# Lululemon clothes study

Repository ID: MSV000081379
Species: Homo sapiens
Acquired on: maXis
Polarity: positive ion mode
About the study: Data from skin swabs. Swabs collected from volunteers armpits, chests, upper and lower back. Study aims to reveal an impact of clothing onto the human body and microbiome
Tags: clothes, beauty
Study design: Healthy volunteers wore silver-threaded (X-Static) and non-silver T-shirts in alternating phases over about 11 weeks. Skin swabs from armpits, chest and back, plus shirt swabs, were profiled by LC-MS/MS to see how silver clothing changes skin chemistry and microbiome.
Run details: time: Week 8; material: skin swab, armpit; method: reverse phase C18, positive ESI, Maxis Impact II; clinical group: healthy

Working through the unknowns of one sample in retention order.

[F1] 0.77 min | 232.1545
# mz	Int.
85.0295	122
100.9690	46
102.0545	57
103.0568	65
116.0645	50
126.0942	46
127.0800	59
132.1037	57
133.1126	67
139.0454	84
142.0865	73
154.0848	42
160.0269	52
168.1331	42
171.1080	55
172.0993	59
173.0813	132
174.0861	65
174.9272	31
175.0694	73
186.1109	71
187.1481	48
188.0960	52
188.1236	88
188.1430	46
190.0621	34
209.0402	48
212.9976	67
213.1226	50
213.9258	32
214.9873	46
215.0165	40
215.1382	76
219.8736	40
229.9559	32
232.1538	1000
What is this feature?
Ion formula probably C11H22NO4+. A better scan would help confirm this.

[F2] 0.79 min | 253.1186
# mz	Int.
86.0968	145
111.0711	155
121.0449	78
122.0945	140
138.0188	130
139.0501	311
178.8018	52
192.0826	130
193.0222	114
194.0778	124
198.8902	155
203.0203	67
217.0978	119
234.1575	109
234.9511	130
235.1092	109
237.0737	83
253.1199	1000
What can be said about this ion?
Losses from the precursor: H2O to 235.1092, 2 H2O to 217.0978. By mass alone: 86.0968 C5H12N+.

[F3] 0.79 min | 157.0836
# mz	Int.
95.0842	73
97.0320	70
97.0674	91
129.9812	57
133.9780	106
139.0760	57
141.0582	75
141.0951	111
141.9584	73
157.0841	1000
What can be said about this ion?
Ion formula probably C6H14NaO3+. A better scan would help confirm this.

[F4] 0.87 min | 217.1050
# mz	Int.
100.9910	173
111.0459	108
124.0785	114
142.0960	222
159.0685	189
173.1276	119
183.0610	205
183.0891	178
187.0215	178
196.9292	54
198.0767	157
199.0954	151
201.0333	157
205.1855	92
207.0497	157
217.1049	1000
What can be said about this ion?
Ion formula probably C10H17O5+. A better scan would help confirm this. Some main peaks are unassigned, so the spectrum may be mixed.

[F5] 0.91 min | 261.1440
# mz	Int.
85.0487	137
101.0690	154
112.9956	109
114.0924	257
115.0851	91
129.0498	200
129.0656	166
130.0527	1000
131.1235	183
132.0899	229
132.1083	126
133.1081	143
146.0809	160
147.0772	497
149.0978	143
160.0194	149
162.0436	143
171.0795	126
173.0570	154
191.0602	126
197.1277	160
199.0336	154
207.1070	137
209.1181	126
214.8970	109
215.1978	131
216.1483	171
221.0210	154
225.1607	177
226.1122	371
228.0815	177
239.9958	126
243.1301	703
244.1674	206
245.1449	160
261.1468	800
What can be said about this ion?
Ion C11H21N2O5+, likely [M+H]+ of C11H20N2O5; structure open.

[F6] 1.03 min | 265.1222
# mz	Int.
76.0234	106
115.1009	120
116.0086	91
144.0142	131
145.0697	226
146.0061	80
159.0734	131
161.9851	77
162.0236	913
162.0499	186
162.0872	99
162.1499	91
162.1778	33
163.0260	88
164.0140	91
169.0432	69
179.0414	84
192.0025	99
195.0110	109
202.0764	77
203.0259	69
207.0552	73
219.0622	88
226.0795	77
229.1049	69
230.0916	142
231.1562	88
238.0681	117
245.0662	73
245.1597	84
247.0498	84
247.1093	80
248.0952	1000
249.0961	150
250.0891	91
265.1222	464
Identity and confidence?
Ion formula probably C10H21N2O4S+. A better scan would help confirm this. Confidence 0.76.
Assigned peaks: m/z 265.1222 C10H21N2O4S+ precursor; m/z 248.0952 C10H18NO4S+ loss of NH3; m/z 247.1093 C10H19N2O3S+ loss of H2O; m/z 169.0432 C7H9N2OS+ loss of C3H12O3; m/z 162.1499 C8H20NO2+ loss of C2HNO2S; m/z 162.0236 C5H8NO3S+ loss of C5H13NO; m/z 145.0697 C7H13OS+ loss of C3H8N2O3; m/z 76.0234 C2H6NS+ loss of C8H15NO4

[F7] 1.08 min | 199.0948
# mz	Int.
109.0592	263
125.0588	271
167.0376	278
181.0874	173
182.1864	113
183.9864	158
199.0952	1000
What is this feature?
Ion formula probably C10H15O4+. A better scan would help confirm this.

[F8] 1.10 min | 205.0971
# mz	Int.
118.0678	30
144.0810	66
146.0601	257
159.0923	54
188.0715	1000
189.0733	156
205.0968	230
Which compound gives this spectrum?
[M+H]+ of C11H12N2O2, probably Tryptophan, NC(Cc1c[nH]c2ccccc12)C(=O)O. Likely class: Indoles and derivatives. Confidence 0.82.
Chance of each structure for C11H12N2O2 [M+H]+: Tryptophan, NC(Cc1c[nH]c2ccccc12)C(=O)O, p=0.82; none of these, p=0.18
Assigned peaks: m/z 205.0968 C11H13N2O2+ precursor; m/z 188.0715 C11H10NO2+ loss of NH3; m/z 159.0923 C10H11N2+ tryptophan immonium; m/z 146.0601 C9H8NO+ loss of C2H5NO; m/z 144.0810 C10H10N+ loss of CH3NO2

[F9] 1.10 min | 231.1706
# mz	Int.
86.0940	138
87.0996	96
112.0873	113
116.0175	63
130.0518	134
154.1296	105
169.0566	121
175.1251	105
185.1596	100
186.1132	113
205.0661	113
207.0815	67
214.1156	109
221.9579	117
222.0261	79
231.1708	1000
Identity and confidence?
Ion formula probably C11H23N2O3+. A better scan would help confirm this.

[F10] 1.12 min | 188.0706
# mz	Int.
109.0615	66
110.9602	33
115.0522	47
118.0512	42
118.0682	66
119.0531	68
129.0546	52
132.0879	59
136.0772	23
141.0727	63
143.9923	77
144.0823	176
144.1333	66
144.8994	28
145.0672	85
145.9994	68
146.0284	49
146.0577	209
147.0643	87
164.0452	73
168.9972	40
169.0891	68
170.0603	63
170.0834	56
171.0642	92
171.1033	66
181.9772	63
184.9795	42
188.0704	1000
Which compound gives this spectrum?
Ion formula probably C11H10NO2+.

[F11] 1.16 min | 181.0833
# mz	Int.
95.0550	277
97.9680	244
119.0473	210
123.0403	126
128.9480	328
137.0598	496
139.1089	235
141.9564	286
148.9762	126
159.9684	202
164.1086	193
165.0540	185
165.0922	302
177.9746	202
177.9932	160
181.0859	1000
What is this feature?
Ion formula probably C8H14NaO3+. This ion alone may not settle the call. Some main peaks are unassigned, so the spectrum may be mixed.

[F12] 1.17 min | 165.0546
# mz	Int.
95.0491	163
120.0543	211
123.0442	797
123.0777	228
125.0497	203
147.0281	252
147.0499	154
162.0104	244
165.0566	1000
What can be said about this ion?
Ion formula probably C9H9O3+.

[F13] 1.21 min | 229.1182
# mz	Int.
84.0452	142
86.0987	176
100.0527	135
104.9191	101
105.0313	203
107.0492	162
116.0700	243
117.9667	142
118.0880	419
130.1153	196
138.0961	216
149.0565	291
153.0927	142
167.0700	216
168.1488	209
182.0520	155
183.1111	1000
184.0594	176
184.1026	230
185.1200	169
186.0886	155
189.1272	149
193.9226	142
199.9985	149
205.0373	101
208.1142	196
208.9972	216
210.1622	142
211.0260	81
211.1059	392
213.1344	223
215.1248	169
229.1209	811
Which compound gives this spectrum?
Ion formula probably C10H17N2O4+. Confidence 0.63.
Chance of each structure for C10H16N2O4 [M+H]+: Pyroglutamylvaline, CC(C)C(NC(=O)C1CCC(=O)N1)C(=O)O, p=0.20; none of these, p=0.80
Assigned peaks: m/z 229.1209 C10H17N2O4+ precursor; m/z 211.1059 C10H15N2O3+ loss of H2O; m/z 184.0594 C8H10NO4+ loss of C2H7N; m/z 183.1111 C9H15N2O2+ loss of CH2O2; m/z 167.0700 C9H11O3+ loss of CH6N2O; m/z 153.0927 C9H13O2+ loss of CH4N2O2; m/z 149.0565 C4H9N2O4+ loss of C6H8; m/z 118.0880 C5H12NO2+ loss of C5H5NO2; m/z 116.0700 C5H10NO2+ loss of C5H7NO2; m/z 107.0492 C7H7O+ loss of C3H10N2O3; m/z 105.0313 C2H5N2O3+ loss of C8H12O; m/z 84.0452 C4H6NO+ loss of C6H11NO3

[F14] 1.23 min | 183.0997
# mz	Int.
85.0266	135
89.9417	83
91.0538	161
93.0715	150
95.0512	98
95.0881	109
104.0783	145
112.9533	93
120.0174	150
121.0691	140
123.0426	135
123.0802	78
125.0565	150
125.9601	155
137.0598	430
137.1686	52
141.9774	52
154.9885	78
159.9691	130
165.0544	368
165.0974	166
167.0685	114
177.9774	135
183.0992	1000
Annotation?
Losses from the precursor: C2H4O2 to 123.0802.

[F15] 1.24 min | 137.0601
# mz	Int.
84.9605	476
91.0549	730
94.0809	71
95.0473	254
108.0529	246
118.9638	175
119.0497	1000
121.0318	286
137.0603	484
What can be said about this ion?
Ion C8H9O2+, likely [M+H]+ of C8H8O2; structure open. A better scan would help confirm this. Confidence 0.89.
Chance of each structure for C8H8O2 [M+H]+: Phenylacetic acid, O=C(O)Cc1ccccc1, p=0.38; 6-methylidenecyclohexa-1,3-diene-1-carboxylic acid, C=C1CC=CC=C1C(=O)O, p=0.03; 4-methylidenecyclohexa-1,5-diene-1-carboxylic acid, C=C1C=CC(C(=O)O)=CC1, p=0.03; none of these, p=0.56
Assigned peaks: m/z 137.0603 C8H9O2+ precursor; m/z 119.0497 C8H7O+ loss of H2O; m/z 95.0473 C6H7O+ loss of C2H2O; m/z 91.0549 C7H7+ loss of CH2O2

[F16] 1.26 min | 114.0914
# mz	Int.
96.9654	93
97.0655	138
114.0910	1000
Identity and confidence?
The ion is C6H12NO+. A better scan would help confirm this. Confidence 0.98.
Assigned peaks: m/z 114.0910 C6H12NO+ precursor; m/z 97.0655 C6H9O+ loss of NH3
